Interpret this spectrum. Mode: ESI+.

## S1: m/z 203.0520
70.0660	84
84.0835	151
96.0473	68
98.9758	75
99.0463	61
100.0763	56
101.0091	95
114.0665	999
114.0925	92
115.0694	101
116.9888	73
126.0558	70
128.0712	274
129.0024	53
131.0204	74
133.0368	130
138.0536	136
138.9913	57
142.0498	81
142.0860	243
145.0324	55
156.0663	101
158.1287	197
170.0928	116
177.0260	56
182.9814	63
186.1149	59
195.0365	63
Ion formula probably C6H12NaO6+. This spectrum alone may not be enough to confirm it. Much of the strong signal is not assigned to this ion. Elutes at 0.3 min.

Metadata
Species: Mus musculus
Mass spectrometer: maXis
Study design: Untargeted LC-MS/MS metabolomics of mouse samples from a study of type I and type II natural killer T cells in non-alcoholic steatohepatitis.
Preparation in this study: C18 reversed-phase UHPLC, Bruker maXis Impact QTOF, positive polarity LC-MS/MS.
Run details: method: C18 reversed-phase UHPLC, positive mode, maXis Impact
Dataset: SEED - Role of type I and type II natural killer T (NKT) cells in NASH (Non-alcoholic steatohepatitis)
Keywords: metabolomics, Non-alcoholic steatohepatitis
